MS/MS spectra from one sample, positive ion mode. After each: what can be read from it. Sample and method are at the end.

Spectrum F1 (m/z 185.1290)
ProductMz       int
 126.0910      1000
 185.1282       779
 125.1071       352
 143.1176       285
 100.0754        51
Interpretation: Losses from the precursor: C2H2O to 143.1176, C2H4O2 to 125.1071. Fragments: 143.1176 C7H15N2O+, 126.0910 C7H12NO+, 125.1071 C7H13N2+. [M+H]+ of C9H16N2O2, probably N-[3-(2-oxopyrrolidin-1-yl)propyl]acetamide, CC(=O)NCCCN1CCCC1=O. Class: Pyrrolidines. Estimated probability 0.75. RT = 1.9 min.
Ranked candidates for C9H16N2O2 [M+H]+: 0.75 N-[3-(2-oxopyrrolidin-1-yl)propyl]acetamide, CC(=O)NCCCN1CCCC1=O; 0.25 not listed

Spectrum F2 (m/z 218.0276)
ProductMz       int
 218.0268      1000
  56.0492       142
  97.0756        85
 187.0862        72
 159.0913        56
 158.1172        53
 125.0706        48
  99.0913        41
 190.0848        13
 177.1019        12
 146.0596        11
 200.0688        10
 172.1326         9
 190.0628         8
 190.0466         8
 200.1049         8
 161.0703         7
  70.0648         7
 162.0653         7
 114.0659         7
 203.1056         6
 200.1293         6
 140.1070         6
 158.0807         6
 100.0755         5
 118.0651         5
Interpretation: Fragments with one fitting formula: 56.0492 C3H6N+. No confident formula. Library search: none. RT = 2.1 min

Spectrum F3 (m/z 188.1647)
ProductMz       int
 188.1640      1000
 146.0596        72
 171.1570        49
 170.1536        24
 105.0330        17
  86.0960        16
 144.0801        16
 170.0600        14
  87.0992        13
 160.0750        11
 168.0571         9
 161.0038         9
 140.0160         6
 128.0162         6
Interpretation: Losses from the precursor: H2O to 170.1536. Ion C10H22NO2+, likely [M+H]+ of C10H21NO2; structure open. RT = 2.4 min

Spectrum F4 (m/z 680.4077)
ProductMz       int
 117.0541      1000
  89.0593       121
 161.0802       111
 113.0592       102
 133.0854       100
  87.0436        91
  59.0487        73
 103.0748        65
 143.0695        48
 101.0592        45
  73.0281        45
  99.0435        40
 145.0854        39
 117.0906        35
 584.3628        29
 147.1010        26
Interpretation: Tentatively COC(=O)COCCOCCOCCOCCOCCOCCOCCOCCOCCOCCOCCOCCOCCO (C29H58O16, [M+NH4]+). Class: Carboxylic acids and derivatives. Estimated probability 0.64. RT = 5.6 min.
Ranked candidates for C29H58O16 [M+NH4]+: 0.64 COC(=O)COCCOCCOCCOCCOCCOCCOCCOCCOCCOCCOCCOCCOCCO; 0.03 O=C(O)CCOCCOCCOCCOCCOCCOCCOCCOCCOCCOCCOCCOCCOCCO; 0.33 not listed

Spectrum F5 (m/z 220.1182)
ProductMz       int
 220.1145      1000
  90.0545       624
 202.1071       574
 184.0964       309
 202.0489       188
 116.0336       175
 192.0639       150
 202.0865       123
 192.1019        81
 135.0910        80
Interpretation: Losses from the precursor: H2O to 202.1071, 2 H2O to 184.0964. Fragments: 202.1071 C9H16NO4+, 90.0545 C3H8NO2+. [M+H]+ of C9H17NO5, probably pantothenic acid, CC(C)(CO)C(O)C(=O)NCCC(=O)O. Class: Organooxygen compounds. Estimated probability 0.88. RT = 1.6 min.
Ranked candidates for C9H17NO5 [M+H]+: 0.88 pantothenic acid, CC(C)(CO)C(O)C(=O)NCCC(=O)O; 0.12 not listed

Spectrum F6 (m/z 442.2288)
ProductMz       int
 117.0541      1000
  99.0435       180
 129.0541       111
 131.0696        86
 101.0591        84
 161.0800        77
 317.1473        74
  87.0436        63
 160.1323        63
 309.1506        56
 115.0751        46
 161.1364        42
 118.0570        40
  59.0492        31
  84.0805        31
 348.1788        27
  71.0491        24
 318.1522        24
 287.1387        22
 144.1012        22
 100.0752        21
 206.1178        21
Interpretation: Best ion formula, uncertain: C18H36NO11+. Estimated probability 0.59. RT = 4.9 min

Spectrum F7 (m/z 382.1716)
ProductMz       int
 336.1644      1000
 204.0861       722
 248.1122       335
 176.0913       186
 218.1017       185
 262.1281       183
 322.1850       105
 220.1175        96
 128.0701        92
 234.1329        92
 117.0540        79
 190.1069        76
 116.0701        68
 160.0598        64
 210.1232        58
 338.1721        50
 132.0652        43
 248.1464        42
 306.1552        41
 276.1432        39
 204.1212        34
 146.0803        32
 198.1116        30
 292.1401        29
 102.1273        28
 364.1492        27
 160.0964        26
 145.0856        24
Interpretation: Losses from the precursor: CH2O2 to 336.1644. Fragments: 336.1644 C14H26NO8+, 248.1122 C10H18NO6+, 204.0861 C8H14NO5+. Ion C15H28NO10+, likely [M+H]+ of C15H27NO10; structure open. Class: Carboxylic acids and derivatives. Estimated probability 0.82. RT = 2.1 min

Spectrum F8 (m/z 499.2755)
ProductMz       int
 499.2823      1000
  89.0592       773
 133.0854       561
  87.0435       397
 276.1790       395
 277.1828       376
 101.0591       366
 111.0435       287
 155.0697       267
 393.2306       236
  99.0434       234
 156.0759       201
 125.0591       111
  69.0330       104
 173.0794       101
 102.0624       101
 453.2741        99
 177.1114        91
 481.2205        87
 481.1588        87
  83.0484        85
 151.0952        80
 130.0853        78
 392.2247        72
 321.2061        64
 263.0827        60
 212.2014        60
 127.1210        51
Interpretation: Main product ions: 155.0697 C8H11O3+, 133.0854 C6H13O3+, 111.0435 C6H7O2+, 101.0591 C5H9O2+, 89.0592 C4H9O2+, 87.0435 C4H7O2+. Best ion formula, uncertain: C22H43O12+. Estimated probability 0.61. RT = 3.6 min.
Ranked candidates for C22H42O12 [M+H]+: 0.14 O=C(CCCCC(=O)OCCOCCOCCOCCO)OCCOCCOCCOCCO; 0.06 OCCOCCOCCOCCOC1COC2C(OCCOCCOCCOCCO)COC12; 0.04 O=C(O)CCCCC(=O)OCCOCCOCCOCCOCCOCCOCCOCCO; 0.04 CC(=O)OCCOCCOCCOCCOCCOCCOCCOCCOCCOC(C)=O; 0.72 not listed

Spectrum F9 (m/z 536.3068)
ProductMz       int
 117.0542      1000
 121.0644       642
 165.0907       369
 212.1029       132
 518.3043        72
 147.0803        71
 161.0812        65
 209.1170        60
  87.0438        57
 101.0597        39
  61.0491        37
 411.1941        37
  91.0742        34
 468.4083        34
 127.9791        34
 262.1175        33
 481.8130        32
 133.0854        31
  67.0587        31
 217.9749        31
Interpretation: Main product ions: 121.0644 C8H9O+, 117.0542 C5H9O3+. Tentatively COC(=O)COCCOCCOCCOCCOCCOCCOCCOCCOc1ccccc1 (C25H42O11, [M+NH4]+). Estimated probability 0.55. RT = 7.2 min.
Ranked candidates for C25H42O11 [M+NH4]+: 0.55 COC(=O)COCCOCCOCCOCCOCCOCCOCCOCCOc1ccccc1; 0.08 O=C(O)CCOCCOCCOCCOCCOCCOCCOCCOCCOc1ccccc1; 0.37 not listed

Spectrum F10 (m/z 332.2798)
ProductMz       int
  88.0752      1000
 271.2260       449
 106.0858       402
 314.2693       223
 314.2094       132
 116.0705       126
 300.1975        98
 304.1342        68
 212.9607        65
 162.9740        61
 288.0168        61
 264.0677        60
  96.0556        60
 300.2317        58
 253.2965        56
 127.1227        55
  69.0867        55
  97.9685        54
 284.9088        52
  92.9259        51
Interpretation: Ion C18H38NO4+, likely [M+H]+ of C18H37NO4; structure open. This scan alone may not settle the call. Estimated probability 0.76. RT = 6.9 min

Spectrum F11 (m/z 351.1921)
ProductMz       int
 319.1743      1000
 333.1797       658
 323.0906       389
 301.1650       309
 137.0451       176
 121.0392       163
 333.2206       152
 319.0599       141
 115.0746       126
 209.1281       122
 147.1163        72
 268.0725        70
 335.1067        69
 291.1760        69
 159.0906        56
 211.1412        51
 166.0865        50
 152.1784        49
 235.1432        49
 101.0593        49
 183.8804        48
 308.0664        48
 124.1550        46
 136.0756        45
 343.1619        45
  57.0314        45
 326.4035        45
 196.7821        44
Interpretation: Losses from the precursor: H2O to 333.1797. Fragments with one fitting formula: 147.1163 C11H15+, 137.0451 C5H5N4O+, 115.0746 C6H11O2+. No confident formula. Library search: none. RT = 5.4 min

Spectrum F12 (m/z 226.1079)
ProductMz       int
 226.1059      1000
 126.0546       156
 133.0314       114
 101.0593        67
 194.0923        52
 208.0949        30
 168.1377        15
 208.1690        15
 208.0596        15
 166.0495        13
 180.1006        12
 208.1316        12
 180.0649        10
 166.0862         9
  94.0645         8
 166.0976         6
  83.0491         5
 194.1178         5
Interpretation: Assigned ions: 166.0495 C8H8NO3+, 126.0546 C6H8NO2+, 101.0593 C5H9O2+. Best ion formula, uncertain: C11H16NO4+. Estimated probability 0.82. RT = 2.1 min.
Ranked candidates for C11H15NO4 [M+H]+: 0.10 5-(3-hydroxy-2-methyl-4-oxo-1-pyridinyl)pentanoic acid, Cc1c(O)c(=O)ccn1CCCCC(=O)O; 0.05 ethyl 3-(3-hydroxy-2-methyl-4-oxo-1-pyridinyl)propanoate, CCOC(=O)CCn1ccc(=O)c(O)c1C; 0.05 Cc1c(O)c(=O)ccn1C1CCC(CO)O1; 0.80 not listed

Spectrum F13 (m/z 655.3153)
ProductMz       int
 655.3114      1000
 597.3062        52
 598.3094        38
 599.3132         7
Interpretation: Tentatively COC(=O)COCCOCCOCCOCCOCCOCCOCCOCCOCCOCCOCCOCC(=O)O (C27H52O16, [M+Na]+). Class: Carboxylic acids and derivatives. Another ion of the same compound would help confirm this. Estimated probability 0.65. RT = 4.8 min

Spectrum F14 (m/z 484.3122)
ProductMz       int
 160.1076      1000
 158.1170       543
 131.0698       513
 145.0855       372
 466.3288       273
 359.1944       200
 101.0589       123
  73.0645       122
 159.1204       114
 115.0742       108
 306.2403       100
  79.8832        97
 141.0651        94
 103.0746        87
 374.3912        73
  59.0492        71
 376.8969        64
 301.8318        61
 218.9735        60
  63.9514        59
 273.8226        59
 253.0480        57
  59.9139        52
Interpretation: Fragments with one fitting formula: 160.1076 C6H14N3O2+, 158.1170 C8H16NO2+, 145.0855 C7H13O3+, 131.0698 C6H11O3+, 101.0589 C5H9O2+. No confident formula. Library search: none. RT = 7.6 min

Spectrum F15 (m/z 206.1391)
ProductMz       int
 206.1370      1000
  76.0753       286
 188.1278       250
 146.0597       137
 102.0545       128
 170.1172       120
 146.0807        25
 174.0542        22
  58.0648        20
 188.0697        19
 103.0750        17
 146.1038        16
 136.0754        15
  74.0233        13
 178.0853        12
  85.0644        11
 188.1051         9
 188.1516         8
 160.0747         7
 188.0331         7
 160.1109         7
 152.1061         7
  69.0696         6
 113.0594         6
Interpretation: Losses from the precursor: H2O to 188.1278, 2 H2O to 170.1172. [M+H]+ of C9H19NO4, probably Dexpanthenol, CC(C)(CO)C(O)C(=O)NCCCO. Class: Fatty Acyls. Estimated probability 0.81. RT = 1.6 min.
Ranked candidates for C9H19NO4 [M+H]+: 0.81 Dexpanthenol, CC(C)(CO)C(O)C(=O)NCCCO; 0.19 not listed

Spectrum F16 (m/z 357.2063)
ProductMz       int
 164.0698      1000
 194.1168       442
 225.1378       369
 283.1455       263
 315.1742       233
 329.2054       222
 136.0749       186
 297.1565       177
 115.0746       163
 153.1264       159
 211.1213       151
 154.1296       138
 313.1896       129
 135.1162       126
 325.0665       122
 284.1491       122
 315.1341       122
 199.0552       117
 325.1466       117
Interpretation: Fragments with one fitting formula: 153.1264 C10H17O+, 136.0749 C8H10NO+, 135.1162 C10H15+, 115.0746 C6H11O2+. Often a marker: 136.0749 (tyrosine immonium); isomers are possible. No confident formula. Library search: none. RT = 6.8 min

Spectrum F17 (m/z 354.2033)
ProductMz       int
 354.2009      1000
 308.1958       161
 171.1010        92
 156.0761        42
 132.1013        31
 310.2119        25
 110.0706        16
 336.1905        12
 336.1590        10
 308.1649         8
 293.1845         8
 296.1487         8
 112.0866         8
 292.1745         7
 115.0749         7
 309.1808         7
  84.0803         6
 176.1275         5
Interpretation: Losses from the precursor: CO2 to 310.2119, CH2O2 to 308.1958. Fragments with one fitting formula: 171.1010 C9H15O3+, 156.0761 C6H10N3O2+, 132.1013 C6H14NO2+, 110.0706 C5H8N3+. Formula candidates: C17H28N3O5+ (85% of fragment height). If right, neutral C17H27N3O5, [M+H]+. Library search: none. RT = 2.5 min

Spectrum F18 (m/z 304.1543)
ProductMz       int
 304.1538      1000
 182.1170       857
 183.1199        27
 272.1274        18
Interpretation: [M+H]+ of C17H21NO4, probably Cocaine, COC(=O)C1C(OC(=O)c2ccccc2)CC2CCC1N2C. Class: Benzene and substituted derivatives. Estimated probability 0.89. RT = 4.4 min.
Ranked candidates for C17H21NO4 [M+H]+: 0.89 Cocaine, COC(=O)C1C(OC(=O)c2ccccc2)CC2CCC1N2C; 0.11 not listed

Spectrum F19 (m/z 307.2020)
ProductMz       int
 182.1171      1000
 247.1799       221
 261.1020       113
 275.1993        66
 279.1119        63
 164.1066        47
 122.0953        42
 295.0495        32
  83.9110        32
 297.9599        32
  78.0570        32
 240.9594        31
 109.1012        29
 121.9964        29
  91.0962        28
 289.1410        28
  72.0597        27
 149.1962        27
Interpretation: Losses from the precursor: C2H4O2 to 247.1799. Formula candidates: C17H27N2O3+ (40% of fragment height). If right, neutral C17H26N2O3, [M+H]+. Assuming C17H27N2O3+: fragment formulas: 247.1799 C15H23N2O+, 182.1171 C10H16NO2+, 164.1066 C10H14NO+, 122.0953 C8H12N+. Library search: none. RT = 6.0 min

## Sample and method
Source given for the study: environmental samples
MS platform: LTQ Orbitrap Elite
Setting: river water (Tijuana River)
Method: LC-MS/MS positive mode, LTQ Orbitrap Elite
Latitude and longitude as deposited: 32.55 N, 117.08 W
Material: seawater or river water
Extract: PPL solid-phase extraction
Site: Tijuana River
Dataset: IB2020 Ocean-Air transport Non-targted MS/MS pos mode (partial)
